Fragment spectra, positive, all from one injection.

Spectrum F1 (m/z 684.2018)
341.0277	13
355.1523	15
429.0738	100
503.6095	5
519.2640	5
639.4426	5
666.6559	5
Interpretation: Likely siloxane background ion. This scan alone may not settle the call. Retention time: 38.1 min.

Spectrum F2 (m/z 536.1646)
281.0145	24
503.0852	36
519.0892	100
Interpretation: Likely siloxane background ion. This scan alone may not settle the call. Retention time: 39.6 min.

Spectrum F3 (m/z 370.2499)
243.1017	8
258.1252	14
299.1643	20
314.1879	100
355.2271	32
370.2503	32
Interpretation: Neutral losses: C4H8 to 314.1879. Tentative formulas, best first: C20H37NO3P+ 0.12. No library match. Retention time: 36.2 min.

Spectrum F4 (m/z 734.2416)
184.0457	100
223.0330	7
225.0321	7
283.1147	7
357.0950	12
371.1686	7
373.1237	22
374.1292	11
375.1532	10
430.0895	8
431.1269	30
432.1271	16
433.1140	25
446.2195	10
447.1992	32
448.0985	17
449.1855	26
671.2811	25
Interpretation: Tentative formulas, best first: C31H45NO17P+ 0.15. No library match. Retention time: 35.4 min.

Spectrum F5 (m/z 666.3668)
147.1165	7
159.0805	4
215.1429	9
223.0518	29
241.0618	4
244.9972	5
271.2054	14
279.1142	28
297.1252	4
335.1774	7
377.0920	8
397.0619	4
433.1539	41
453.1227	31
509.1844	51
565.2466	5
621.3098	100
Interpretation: Neutral losses: C2H7N to 621.3098. Small ions: 147.1165 C11H15+. Tentative formulas, best first: C35H58NO7P2+ 0.26. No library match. Retention time: 35.6 min.

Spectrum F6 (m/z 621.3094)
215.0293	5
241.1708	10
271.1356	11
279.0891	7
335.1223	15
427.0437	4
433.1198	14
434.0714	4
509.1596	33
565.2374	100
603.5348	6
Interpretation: Ion formula C33H51O7P2+; adduct and structure open. This scan alone may not settle the call. Much of the strong signal is not assigned to this ion. Retention time: 36.9 min.

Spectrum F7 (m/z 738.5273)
198.8766	28
360.3580	12
375.2921	31	C27H37N+•
549.6438	17
553.5475	32
565.4672	15
566.7958	11
567.5222	10
569.4229	10
583.6283	12
597.5707	100
639.5230	24
654.8677	14
675.5597	26
693.4280	60
694.7826	10
720.5189	85	C38H75NO9P+ (loss of H2O)
721.4832	16
Interpretation: Tentative composition C38H77NO10P+. Retention time: 40.0 min.

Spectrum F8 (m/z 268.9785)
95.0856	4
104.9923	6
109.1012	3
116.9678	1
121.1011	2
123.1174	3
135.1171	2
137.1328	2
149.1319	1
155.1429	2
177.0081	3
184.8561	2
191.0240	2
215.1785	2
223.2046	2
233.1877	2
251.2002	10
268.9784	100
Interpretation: No formula scored well. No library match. Retention time: 39.0 min.

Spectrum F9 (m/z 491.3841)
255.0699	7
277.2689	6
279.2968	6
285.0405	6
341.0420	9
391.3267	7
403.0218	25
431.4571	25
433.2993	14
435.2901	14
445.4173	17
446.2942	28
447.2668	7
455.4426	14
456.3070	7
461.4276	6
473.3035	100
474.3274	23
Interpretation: Tentative composition C29H51N2O4+. This scan alone may not settle the call. Much of the strong signal is not assigned to this ion. Retention time: 37.2 min.

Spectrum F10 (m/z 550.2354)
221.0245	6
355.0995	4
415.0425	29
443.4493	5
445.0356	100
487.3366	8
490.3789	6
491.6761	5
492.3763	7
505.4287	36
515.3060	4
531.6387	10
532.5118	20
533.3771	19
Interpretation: Likely siloxane background ion. This scan alone may not settle the call. Retention time: 35.9 min.

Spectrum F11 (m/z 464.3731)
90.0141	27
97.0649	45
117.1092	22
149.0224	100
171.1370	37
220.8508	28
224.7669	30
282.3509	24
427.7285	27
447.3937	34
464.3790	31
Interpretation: Tentative composition C28H50NO4+. Retention time: 37.4 min.

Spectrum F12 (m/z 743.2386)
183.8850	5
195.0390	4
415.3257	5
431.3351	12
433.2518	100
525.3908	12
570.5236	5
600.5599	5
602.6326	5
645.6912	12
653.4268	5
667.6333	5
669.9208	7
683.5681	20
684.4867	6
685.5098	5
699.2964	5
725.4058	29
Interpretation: Tentative composition C33H43O19+. Retention time: 36.8 min.
Structure candidates for C33H42O19 [M+H]+, most likely first: Troxerutin, CC1OC(OCC2OC(Oc3c(-c4ccc(OCCO)c(OCCO)c4)oc4cc(OCCO)cc(O)c4c3=O)C(O)C(O)C2O)C(O)C(O)C1O, p=26% | other, p=74%

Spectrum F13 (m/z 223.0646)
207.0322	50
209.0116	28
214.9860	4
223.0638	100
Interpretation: Likely siloxane background ion. Retention time: 35.2 min.

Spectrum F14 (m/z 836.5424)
91.0544	10	C7H7+
93.0701	11	C7H9+
95.0856	17	C7H11+
105.0698	8	C8H9+
109.1012	10	C8H13+
117.0699	9	C9H9+
120.9660	13
121.1011	8	C9H13+
131.0854	13	C10H11+
133.1011	8	C10H13+
184.0731	29	C5H15NO4P+
207.9978	79
341.3048	26	C21H41O3+
629.5489	14	C41H73O4+
651.5331	100
652.5991	10
748.4920	27	C42H71NO8P+ (loss of C4H8O2)
749.4991	19
Interpretation: Ion formula C46H79NO10P+; adduct and structure open. Likely class: Glycerophospholipids. Retention time: 36.0 min.

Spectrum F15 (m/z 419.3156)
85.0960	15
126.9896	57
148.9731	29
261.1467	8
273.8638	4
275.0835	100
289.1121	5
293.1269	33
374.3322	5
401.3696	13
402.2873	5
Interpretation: Tentative composition C26H43O4+. This scan alone may not settle the call. Much of the strong signal is not assigned to this ion. Retention time: 39.6 min.

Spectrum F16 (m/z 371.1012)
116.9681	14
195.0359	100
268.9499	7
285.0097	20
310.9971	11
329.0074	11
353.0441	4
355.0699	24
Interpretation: Likely siloxane background ion. This scan alone may not settle the call. Retention time: 37.3 min.

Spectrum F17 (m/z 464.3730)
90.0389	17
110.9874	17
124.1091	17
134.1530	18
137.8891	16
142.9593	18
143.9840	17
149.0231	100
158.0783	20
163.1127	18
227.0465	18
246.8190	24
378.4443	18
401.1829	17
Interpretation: Ion formula C28H50NO4+; adduct and structure open. Much of the strong signal is not assigned to this ion. Retention time: 36.3 min.

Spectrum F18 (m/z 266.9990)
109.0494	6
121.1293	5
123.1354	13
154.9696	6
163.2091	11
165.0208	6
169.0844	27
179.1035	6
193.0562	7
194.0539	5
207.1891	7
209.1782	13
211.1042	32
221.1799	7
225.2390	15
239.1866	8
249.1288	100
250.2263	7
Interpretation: Likely inorganic or metal-containing ion. This scan alone may not settle the call. Retention time: 35.0 min.

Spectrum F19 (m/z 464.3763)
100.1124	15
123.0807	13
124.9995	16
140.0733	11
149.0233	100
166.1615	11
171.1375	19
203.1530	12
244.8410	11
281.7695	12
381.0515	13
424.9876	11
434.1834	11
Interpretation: Small ions: 123.0807 C8H11O+, 100.1124 C6H14N+. Tentative formulas, best first: C25H54NO4S+ 0.15. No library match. Retention time: 35.2 min.

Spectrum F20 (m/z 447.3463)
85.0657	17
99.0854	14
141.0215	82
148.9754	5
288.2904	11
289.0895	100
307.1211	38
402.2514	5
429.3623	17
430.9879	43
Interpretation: Tentative composition C28H47O4+. Much of the strong signal is not assigned to this ion. Retention time: 38.2 min.

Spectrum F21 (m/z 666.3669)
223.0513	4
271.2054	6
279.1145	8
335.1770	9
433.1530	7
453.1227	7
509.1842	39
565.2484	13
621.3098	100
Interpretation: Neutral losses: C2H7N to 621.3098. Tentative formulas, best first: C35H58NO7P2+ 0.26. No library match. Retention time: 36.6 min.

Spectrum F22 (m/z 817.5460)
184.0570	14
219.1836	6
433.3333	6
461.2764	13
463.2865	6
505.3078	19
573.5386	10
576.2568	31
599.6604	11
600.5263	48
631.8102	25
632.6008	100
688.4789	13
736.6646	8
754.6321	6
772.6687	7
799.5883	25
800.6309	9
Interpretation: Tentative composition C48H73N4O7+. This ion alone may not settle the call. Retention time: 38.4 min.

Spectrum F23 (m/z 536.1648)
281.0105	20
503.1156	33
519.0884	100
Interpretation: Likely siloxane background ion. This scan alone may not settle the call. Retention time: 36.0 min.

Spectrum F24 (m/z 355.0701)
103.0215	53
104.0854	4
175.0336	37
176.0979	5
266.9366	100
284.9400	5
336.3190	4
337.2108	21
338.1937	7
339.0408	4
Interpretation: Likely siloxane background ion. This scan alone may not settle the call. Retention time: 39.0 min.

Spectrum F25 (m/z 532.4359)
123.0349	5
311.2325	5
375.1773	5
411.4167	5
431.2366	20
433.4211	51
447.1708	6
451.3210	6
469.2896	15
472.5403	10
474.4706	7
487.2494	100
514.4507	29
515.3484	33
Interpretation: Tentative composition C33H58NO4+. This scan alone may not settle the call. Much of the strong signal is not assigned to this ion. Retention time: 37.9 min.

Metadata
Organism: Mus musculus
Mass spectrometer: LTQ Orbitrap Velos Pro
Time: 1 days
Method: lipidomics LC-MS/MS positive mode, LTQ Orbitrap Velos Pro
Material: lung
Study: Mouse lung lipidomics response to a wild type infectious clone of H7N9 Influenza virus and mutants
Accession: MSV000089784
